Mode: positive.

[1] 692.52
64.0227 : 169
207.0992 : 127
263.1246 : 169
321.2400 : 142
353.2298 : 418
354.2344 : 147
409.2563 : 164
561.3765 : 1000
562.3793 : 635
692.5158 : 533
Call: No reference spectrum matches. No formula scored well. Retention time: 8.4 min.

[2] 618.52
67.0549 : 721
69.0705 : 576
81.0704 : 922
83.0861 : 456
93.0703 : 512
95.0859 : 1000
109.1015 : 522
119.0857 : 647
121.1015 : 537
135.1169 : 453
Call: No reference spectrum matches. No formula scored well. Small ions: 135.1169 C10H15+, 121.1015 C9H13+, 119.0857 C9H11+, 109.1015 C8H13+, 95.0859 C7H11+, 93.0703 C7H9+, 83.0861 C6H11+, 81.0704 C6H9+, 69.0705 C5H9+, 67.0549 C5H7+. Retention time: 8.5 min.

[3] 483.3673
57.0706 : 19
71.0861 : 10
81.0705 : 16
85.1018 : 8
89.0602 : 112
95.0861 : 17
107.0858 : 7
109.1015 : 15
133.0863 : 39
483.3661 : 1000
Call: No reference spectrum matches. No formula scored well. Small ions: 133.0863 C6H13O3+, 109.1015 C8H13+, 107.0858 C8H11+, 95.0861 C7H11+, 89.0602 C4H9O2+, 85.1018 C6H13+, 81.0705 C6H9+, 71.0861 C5H11+, 57.0706 C4H9+. Often a marker: 133.0863 (polyethylene glycol unit), 89.0602 (polyethylene glycol unit); isomers are possible. Retention time: 8.5 min.

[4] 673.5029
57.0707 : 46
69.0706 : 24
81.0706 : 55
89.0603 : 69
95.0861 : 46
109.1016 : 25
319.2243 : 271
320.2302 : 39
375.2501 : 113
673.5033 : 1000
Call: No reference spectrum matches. No formula scored well. Small ions: 109.1016 C8H13+, 95.0861 C7H11+, 89.0603 C4H9O2+, 81.0706 C6H9+, 69.0706 C5H9+, 57.0707 C4H9+. Often a marker: 89.0603 (polyethylene glycol unit); isomers are possible. Retention time: 8.4 min.

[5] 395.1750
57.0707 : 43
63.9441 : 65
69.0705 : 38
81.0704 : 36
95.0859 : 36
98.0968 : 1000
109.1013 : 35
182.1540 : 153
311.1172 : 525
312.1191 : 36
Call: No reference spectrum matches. No formula scored well. Small ions: 98.0968 C6H12N+. Retention time: 8.5 min.

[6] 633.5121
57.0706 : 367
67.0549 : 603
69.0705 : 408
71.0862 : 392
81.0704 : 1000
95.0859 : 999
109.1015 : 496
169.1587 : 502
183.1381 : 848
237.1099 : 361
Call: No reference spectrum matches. No formula scored well. Small ions: 109.1015 C8H13+, 95.0859 C7H11+, 81.0704 C6H9+, 71.0862 C5H11+, 69.0705 C5H9+, 67.0549 C5H7+, 57.0706 C4H9+. Retention time: 8.5 min.

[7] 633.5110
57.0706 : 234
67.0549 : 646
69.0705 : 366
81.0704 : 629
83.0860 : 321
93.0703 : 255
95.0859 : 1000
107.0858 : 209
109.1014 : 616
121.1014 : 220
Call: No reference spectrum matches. No formula scored well. Small ions: 121.1014 C9H13+, 109.1014 C8H13+, 107.0858 C8H11+, 95.0859 C7H11+, 93.0703 C7H9+, 83.0860 C6H11+, 81.0704 C6H9+, 69.0705 C5H9+, 67.0549 C5H7+, 57.0706 C4H9+. Retention time: 8.4 min.

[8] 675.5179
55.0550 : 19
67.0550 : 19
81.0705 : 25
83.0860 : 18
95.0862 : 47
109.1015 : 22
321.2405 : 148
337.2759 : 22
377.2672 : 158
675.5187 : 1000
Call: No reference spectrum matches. No formula scored well. Small ions: 109.1015 C8H13+, 95.0862 C7H11+, 83.0860 C6H11+, 81.0705 C6H9+, 67.0550 C5H7+, 55.0550 C4H7+. Retention time: 8.4 min.

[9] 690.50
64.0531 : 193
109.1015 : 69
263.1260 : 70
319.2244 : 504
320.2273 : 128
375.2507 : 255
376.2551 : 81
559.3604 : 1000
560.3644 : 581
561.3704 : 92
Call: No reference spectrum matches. No formula scored well. Small ions: 109.1015 C8H13+. Retention time: 8.5 min.

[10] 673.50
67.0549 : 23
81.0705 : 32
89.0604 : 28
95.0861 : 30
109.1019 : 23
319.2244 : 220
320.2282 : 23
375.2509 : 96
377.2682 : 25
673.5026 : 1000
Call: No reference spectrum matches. No formula scored well. Small ions: 109.1019 C8H13+, 95.0861 C7H11+, 89.0604 C4H9O2+, 81.0705 C6H9+, 67.0549 C5H7+. Retention time: 8.4 min.

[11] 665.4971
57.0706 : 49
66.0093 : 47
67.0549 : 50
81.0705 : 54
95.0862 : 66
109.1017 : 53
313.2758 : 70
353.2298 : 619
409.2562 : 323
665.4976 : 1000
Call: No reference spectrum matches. No formula scored well. Small ions: 109.1017 C8H13+, 95.0862 C7H11+, 81.0705 C6H9+, 67.0549 C5H7+, 57.0706 C4H9+. Retention time: 8.4 min.

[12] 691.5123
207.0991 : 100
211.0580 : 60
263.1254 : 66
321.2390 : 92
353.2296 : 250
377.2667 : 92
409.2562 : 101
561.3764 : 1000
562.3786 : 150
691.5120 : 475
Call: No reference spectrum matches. No formula scored well. Retention time: 8.4 min.

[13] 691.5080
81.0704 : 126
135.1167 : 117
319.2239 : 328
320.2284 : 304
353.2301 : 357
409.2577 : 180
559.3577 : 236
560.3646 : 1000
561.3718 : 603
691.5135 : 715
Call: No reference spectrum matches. No formula scored well. Small ions: 135.1167 C10H15+, 81.0704 C6H9+. Retention time: 8.5 min.

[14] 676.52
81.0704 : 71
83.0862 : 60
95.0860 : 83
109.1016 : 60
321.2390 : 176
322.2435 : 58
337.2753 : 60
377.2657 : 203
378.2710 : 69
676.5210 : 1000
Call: Ion formula probably C39H72NaO7+. Retention time: 8.4 min.

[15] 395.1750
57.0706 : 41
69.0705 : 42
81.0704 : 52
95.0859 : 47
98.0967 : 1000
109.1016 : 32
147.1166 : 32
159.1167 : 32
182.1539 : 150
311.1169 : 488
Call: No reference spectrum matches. No formula scored well. Small ions: 98.0967 C6H12N+, 81.0704 C6H9+. Retention time: 8.4 min.

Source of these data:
Source: Euphorbiaceae
Instrument: Q-Exactive Plus
Preparation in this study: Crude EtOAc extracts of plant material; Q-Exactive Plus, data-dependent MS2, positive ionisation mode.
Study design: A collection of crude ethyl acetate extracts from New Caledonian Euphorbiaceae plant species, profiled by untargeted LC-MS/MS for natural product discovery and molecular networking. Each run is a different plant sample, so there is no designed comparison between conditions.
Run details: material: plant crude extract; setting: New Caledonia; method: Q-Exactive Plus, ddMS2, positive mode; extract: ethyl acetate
Study: New Caledonian Euphorbiaceae part1
